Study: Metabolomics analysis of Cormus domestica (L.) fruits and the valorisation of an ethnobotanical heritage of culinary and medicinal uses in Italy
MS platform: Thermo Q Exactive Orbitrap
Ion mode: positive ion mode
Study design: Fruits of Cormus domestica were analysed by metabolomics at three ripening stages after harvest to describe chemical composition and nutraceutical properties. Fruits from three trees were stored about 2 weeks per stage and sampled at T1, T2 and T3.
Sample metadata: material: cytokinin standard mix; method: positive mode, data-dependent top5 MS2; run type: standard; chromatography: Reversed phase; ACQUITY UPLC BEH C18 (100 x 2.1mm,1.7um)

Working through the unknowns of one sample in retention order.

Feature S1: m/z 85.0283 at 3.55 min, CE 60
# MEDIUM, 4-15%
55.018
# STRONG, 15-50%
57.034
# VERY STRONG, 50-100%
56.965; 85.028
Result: Ion C4H5O2+, likely [M+H]+ of C4H4O2; structure open. The spectrum may be mixed.

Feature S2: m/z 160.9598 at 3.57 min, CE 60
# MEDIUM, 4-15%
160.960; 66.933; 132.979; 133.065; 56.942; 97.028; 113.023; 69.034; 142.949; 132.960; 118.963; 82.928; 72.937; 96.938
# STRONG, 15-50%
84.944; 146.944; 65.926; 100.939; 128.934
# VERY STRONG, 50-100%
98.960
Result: Reads as inorganic or metal-containing ion. Confidence 0.80. The spectrum may be mixed.

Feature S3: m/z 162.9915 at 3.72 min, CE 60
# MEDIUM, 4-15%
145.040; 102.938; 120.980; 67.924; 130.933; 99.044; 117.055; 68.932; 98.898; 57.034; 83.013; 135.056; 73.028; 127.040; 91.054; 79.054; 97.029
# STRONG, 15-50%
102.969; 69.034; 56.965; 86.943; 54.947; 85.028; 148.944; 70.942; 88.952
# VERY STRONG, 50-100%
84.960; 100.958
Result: Reads as inorganic or metal-containing ion. Confidence 0.80. The spectrum may be mixed.

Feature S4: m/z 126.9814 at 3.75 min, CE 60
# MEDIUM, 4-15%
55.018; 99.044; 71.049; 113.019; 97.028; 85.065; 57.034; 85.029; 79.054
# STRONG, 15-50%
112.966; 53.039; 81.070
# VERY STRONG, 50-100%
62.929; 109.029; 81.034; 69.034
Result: Probably not a sample metabolite as such: copper adduct ion, CuC2H8O2+. This scan alone may not settle the call. Confidence 0.85. The spectrum may be mixed.

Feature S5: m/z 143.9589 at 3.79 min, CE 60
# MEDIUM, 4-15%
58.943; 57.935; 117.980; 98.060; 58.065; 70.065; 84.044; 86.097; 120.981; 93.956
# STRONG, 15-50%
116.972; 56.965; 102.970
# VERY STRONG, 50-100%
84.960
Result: Reads as inorganic or metal-containing ion. Confidence 0.80. The spectrum may be mixed.

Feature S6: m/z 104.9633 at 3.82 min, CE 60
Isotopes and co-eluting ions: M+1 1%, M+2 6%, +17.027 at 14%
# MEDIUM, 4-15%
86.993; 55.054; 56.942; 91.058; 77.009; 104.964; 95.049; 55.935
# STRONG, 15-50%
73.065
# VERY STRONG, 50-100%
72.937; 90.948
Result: Probably not a sample metabolite as such: iron adduct ion, FeCH5O2+. Confidence 0.97.

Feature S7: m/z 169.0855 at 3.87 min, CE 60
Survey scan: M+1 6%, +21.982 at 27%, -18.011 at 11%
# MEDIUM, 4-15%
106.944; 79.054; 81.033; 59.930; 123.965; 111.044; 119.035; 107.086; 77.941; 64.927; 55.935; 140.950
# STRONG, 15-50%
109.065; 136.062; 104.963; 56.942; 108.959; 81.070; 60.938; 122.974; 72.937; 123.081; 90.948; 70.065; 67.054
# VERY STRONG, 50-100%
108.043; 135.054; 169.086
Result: Reads as multiply charged ion. Another ion of the same compound would help confirm this. Confidence 0.90.

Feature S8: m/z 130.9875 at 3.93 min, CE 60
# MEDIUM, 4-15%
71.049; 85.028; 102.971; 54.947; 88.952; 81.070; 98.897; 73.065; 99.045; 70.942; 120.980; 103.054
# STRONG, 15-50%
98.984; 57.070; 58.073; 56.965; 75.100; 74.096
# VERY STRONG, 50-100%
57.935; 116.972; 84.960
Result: Reads as inorganic or metal-containing ion. Confidence 0.80. The spectrum may be mixed.

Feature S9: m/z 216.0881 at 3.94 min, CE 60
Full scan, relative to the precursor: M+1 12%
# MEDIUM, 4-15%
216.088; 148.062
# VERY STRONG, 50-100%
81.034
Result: Likely kinetin, c1coc(CNc2[nH]cnc3ncnc2-3)c1 (C10H9N5O, [M+H]+). Likely class: Imidazopyrimidines. Confidence 0.73.
Peak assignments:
- 216.088 C10H10N5O+ (precursor)
- 148.062 C6H6N5+
- 81.034 C5H5O+
Possible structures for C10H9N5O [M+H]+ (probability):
- kinetin, c1coc(CNc2[nH]cnc3ncnc2-3)c1, p=0.73
- N-(furan-2-ylmethyl)-1H-pyrazolo[5,4-d]pyrimidin-4-amine, c1coc(CN=c2ncnc3[nH][nH]cc2-3)c1, p=0.06
- none of these, p=0.21

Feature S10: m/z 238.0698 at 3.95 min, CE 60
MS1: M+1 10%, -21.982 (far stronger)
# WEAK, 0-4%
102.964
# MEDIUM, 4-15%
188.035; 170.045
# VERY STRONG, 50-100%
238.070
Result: Ion formula C10H9N5NaO+; adduct and structure open. Another ion of the same compound would help confirm this.

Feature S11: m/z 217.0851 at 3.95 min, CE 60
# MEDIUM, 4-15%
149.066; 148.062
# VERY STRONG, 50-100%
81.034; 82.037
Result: Best ion formula, uncertain: C13H13O3+. May be an in-source fragment. Confidence 0.65. The spectrum may be mixed.
Peak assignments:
- 81.034 C5H5O+

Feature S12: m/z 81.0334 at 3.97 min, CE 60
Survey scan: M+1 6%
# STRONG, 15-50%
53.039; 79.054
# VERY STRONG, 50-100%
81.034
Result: Best ion formula, uncertain: C5H5O+. Confidence 0.83.
Peak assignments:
- 81.034 C5H5O+ (precursor)
- 53.039 C4H5+
Possible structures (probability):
- cyclopent-2-yn-1-one, O=C1C#CCC1 as [M+H]+, p=0.07
- Furfuryl alcohol, OCc1ccco1 as [M+H-H2O]+, p=0.04
- none of these, p=0.89

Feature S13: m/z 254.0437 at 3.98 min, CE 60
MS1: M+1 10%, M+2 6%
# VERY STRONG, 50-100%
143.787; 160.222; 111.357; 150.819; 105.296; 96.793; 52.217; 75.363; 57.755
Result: Ion formula C10H9KN5O+; adduct and structure open. Another ion of the same compound would help confirm this. Some main peaks are unassigned, so the spectrum may be mixed.

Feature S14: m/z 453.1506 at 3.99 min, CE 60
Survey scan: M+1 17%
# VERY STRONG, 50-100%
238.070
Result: [2M+Na]+ of C10H9N5O; best candidate, uncertain: kinetin, c1coc(CNc2[nH]cnc3ncnc2-3)c1. Likely class: Imidazopyrimidines. Another ion of the same compound would help confirm this. Confidence 0.66.
Peak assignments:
- 238.070 C10H9N5NaO+

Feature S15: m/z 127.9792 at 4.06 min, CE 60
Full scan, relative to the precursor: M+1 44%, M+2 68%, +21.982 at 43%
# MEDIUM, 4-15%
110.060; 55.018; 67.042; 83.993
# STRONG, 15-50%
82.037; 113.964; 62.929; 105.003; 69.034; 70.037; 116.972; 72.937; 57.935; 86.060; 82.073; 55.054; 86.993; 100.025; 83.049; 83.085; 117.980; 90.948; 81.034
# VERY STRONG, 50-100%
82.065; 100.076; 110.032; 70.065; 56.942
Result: Unknown.

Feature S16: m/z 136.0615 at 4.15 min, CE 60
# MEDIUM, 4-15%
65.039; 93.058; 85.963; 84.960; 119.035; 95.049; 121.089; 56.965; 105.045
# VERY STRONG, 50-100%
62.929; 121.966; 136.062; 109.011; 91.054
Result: Ion formula C5H6N5+; adduct and structure open. May be an in-source fragment. The spectrum may be mixed.

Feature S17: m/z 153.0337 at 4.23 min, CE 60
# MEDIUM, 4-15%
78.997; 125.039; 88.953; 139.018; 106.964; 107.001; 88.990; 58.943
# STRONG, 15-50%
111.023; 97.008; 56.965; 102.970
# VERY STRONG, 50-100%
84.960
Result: Precursor loses C2H2O to 111.023. The spectrum may be mixed.

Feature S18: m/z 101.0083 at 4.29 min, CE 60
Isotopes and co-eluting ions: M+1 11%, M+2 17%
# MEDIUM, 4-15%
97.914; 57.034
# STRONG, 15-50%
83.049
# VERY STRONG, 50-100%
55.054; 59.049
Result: Unassigned.

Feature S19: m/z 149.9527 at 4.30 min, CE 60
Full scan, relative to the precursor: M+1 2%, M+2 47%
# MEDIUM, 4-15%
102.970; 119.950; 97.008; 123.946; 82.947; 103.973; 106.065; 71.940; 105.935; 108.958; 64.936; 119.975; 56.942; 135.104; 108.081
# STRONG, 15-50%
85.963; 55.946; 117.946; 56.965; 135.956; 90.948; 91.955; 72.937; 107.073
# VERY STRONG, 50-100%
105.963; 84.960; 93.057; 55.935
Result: Reads as inorganic or metal-containing ion. Confidence 0.80.
